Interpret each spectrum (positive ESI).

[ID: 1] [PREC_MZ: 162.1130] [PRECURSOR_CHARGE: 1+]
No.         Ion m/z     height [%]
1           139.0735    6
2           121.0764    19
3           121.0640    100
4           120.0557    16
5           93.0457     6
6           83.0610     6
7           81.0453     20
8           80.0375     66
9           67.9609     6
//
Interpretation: Composition C7H16NO3+; not identified further. A better scan would help confirm this. Much of the strong signal is not assigned to this ion. It comes off at 11.0 min.

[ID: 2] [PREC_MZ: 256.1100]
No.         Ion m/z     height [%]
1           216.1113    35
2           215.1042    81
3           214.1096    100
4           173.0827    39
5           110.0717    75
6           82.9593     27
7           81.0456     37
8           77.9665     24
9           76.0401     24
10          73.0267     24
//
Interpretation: Fragments with one fitting formula: 81.0456 C4H5N2+, 76.0401 C2H6NO2+. Formula candidates: C14H14N3O2+, score 0.26. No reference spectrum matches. It comes off at 11.1 min.

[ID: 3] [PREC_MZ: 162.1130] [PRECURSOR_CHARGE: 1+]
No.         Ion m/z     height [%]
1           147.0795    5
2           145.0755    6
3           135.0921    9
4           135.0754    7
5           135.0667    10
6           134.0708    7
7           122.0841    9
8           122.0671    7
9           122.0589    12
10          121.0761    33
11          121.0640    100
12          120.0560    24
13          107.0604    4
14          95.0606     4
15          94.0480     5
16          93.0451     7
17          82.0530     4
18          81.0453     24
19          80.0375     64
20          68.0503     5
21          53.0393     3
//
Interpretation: Composition C7H16NO3+; not identified further. A better scan would help confirm this. Much of the strong signal is not assigned to this ion. It comes off at 11.1 min.

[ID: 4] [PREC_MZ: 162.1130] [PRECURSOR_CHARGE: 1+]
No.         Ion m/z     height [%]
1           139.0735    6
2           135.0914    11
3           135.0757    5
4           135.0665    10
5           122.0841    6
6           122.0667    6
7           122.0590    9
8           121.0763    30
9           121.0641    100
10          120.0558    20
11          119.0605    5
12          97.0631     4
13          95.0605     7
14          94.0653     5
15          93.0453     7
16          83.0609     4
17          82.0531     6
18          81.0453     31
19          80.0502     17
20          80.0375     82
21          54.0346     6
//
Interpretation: Composition C7H16NO3+; not identified further. A better scan would help confirm this. Much of the strong signal is not assigned to this ion. It comes off at 11.2 min.

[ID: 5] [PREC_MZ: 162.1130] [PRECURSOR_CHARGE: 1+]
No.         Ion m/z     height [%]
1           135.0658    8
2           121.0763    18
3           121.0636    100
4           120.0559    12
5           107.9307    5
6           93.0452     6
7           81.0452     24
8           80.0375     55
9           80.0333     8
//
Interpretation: Composition C7H16NO3+; not identified further. A better scan would help confirm this. Much of the strong signal is not assigned to this ion. It comes off at 11.1 min.

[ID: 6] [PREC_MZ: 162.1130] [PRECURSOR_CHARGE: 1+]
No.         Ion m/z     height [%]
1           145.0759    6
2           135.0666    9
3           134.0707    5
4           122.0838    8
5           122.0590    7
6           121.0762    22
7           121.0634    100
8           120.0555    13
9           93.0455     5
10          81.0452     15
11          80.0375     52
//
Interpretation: Composition C7H16NO3+; not identified further. A better scan would help confirm this. Much of the strong signal is not assigned to this ion. It comes off at 11.1 min.

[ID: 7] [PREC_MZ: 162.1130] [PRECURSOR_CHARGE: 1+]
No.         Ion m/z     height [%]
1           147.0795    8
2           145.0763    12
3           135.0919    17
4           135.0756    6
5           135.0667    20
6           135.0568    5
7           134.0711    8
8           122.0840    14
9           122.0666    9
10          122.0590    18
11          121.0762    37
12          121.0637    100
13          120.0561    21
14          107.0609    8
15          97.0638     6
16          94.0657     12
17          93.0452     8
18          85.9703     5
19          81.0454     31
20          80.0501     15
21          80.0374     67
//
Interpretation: Composition C7H16NO3+; not identified further. A better scan would help confirm this. Much of the strong signal is not assigned to this ion. It comes off at 11.1 min.

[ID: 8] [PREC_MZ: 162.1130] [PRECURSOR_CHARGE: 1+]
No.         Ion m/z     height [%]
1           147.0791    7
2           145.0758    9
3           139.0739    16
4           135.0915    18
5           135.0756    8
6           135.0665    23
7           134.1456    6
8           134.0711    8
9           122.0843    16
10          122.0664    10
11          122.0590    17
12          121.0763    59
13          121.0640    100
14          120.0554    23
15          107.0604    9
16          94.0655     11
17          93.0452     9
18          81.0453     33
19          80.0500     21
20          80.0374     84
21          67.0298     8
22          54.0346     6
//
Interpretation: Composition C7H16NO3+; not identified further. A better scan would help confirm this. Much of the strong signal is not assigned to this ion. It comes off at 11.2 min.

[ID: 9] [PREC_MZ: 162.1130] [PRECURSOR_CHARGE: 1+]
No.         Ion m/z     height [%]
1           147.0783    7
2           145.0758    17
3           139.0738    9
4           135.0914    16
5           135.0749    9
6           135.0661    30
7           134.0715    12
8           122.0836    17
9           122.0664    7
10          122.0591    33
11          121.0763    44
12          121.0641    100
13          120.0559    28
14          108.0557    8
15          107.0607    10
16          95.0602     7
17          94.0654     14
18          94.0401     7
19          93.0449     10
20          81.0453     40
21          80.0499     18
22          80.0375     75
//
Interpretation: Composition C7H16NO3+; not identified further. A better scan would help confirm this. Much of the strong signal is not assigned to this ion. It comes off at 11.2 min.

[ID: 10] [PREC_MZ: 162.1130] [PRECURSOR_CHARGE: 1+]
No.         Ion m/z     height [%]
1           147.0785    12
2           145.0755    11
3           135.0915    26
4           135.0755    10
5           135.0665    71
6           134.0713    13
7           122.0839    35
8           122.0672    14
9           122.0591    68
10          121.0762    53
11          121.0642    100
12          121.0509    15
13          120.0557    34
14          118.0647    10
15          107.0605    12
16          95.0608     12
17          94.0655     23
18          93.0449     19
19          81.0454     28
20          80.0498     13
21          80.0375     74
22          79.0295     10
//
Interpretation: Composition C7H16NO3+; not identified further. A better scan would help confirm this. Much of the strong signal is not assigned to this ion. It comes off at 11.0 min.

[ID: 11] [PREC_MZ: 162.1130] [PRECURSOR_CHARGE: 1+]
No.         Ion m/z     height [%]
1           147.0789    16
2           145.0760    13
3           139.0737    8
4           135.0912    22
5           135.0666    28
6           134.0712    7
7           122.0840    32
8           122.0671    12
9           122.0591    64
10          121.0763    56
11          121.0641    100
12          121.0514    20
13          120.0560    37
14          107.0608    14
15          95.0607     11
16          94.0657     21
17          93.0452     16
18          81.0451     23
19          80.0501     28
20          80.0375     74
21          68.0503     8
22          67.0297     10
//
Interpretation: Composition C7H16NO3+; not identified further. A better scan would help confirm this. Much of the strong signal is not assigned to this ion. It comes off at 11.1 min.

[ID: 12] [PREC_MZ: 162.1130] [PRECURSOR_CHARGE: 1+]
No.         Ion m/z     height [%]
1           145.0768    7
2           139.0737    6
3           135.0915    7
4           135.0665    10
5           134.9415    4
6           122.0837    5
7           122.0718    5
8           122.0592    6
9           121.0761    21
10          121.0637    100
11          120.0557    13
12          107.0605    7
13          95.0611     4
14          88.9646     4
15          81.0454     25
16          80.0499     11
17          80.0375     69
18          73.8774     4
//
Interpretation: Composition C7H16NO3+; not identified further. A better scan would help confirm this. Much of the strong signal is not assigned to this ion. It comes off at 11.1 min.

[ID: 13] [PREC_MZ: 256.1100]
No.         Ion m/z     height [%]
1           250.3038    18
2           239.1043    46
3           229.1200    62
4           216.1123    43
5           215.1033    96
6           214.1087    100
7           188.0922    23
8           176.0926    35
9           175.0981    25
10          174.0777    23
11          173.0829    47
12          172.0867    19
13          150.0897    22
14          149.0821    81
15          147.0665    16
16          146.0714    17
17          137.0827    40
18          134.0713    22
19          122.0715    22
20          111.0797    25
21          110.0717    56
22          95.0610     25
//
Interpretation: Likely magnesium adduct ion: MgC18H16+. Estimated probability 0.51. It comes off at 11.2 min.

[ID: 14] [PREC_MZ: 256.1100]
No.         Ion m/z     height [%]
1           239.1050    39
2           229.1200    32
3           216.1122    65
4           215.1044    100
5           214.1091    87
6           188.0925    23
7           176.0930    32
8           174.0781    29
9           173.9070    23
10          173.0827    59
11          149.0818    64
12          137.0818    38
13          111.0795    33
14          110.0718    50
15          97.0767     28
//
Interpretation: Likely magnesium adduct ion: MgC18H16+. Estimated probability 0.51. It comes off at 11.2 min.

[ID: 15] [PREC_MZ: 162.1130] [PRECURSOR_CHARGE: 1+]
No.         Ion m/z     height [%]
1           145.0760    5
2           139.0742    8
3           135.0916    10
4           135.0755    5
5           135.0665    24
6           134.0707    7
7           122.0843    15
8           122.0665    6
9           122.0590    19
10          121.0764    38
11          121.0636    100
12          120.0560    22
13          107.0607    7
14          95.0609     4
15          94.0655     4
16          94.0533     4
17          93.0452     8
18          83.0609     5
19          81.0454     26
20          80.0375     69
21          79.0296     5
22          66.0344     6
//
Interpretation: Composition C7H16NO3+; not identified further. A better scan would help confirm this. Much of the strong signal is not assigned to this ion. It comes off at 11.2 min.

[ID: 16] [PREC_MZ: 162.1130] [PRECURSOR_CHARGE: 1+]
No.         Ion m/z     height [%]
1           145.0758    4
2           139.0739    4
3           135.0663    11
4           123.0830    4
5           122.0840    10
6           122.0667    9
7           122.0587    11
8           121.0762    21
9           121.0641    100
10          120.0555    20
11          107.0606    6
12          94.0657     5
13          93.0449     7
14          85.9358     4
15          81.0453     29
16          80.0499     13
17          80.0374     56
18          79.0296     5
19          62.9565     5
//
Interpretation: Composition C7H16NO3+; not identified further. A better scan would help confirm this. Much of the strong signal is not assigned to this ion. It comes off at 11.0 min.

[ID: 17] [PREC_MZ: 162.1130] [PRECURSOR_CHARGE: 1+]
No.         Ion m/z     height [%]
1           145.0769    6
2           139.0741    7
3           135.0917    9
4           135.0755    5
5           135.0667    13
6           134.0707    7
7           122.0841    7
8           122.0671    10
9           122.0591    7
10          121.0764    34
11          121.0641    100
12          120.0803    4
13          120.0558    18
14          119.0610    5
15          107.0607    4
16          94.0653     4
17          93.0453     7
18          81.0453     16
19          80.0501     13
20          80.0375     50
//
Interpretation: Composition C7H16NO3+; not identified further. A better scan would help confirm this. Much of the strong signal is not assigned to this ion. It comes off at 11.1 min.

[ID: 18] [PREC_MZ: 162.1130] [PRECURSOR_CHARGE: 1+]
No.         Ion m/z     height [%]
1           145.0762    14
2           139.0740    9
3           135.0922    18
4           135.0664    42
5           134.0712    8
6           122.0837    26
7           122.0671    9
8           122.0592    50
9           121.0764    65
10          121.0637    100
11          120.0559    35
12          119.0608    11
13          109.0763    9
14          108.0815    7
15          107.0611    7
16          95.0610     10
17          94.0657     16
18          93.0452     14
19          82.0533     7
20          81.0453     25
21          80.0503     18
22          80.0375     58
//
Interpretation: Composition C7H16NO3+; not identified further. A better scan would help confirm this. Much of the strong signal is not assigned to this ion. It comes off at 11.2 min.

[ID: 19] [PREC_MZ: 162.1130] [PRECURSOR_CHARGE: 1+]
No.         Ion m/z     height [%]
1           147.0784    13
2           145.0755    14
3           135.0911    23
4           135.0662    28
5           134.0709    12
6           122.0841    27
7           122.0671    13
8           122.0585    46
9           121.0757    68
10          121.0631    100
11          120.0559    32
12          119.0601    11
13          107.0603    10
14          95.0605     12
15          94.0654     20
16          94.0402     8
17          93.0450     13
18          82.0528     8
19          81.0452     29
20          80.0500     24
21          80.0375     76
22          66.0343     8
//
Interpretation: Composition C7H16NO3+; not identified further. A better scan would help confirm this. Much of the strong signal is not assigned to this ion. It comes off at 11.0 min.

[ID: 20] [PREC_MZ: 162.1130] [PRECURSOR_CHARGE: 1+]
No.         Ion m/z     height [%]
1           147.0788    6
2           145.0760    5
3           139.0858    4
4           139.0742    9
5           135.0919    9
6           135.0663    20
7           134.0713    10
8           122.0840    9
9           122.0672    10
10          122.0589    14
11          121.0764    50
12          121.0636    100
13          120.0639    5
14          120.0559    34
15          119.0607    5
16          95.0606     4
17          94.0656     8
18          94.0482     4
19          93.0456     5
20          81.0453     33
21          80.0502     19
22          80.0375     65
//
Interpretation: Composition C7H16NO3+; not identified further. A better scan would help confirm this. Much of the strong signal is not assigned to this ion. It comes off at 11.1 min.

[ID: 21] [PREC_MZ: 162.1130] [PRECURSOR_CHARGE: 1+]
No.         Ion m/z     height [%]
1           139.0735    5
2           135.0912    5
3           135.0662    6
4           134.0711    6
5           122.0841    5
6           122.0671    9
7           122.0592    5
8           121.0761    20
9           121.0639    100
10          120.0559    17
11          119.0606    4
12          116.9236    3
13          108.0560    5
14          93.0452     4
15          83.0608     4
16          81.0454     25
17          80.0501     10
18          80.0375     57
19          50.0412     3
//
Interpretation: Composition C7H16NO3+; not identified further. A better scan would help confirm this. Much of the strong signal is not assigned to this ion. It comes off at 11.0 min.

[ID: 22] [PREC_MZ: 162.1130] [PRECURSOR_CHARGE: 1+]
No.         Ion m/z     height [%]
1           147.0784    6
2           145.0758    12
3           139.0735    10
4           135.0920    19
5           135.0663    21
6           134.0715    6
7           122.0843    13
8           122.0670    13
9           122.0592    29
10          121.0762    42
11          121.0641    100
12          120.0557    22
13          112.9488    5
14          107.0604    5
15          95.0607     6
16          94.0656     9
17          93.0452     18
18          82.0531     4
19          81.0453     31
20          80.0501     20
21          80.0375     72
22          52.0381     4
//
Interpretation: Composition C7H16NO3+; not identified further. A better scan would help confirm this. Much of the strong signal is not assigned to this ion. It comes off at 11.1 min.

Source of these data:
Source given for the study: chemicals
Instrument: Q Exactive Plus
Preparation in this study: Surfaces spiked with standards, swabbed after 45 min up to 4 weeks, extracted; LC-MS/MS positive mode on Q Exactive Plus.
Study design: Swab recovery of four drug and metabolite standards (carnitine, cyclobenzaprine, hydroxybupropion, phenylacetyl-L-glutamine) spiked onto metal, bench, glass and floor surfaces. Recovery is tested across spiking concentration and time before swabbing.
Material: hydroxybupropion
Dose: 0.00005 uM
Time: 2880 min
Setting: Metal surface
Data set: Swabbing Project Massive Documents data
Tags: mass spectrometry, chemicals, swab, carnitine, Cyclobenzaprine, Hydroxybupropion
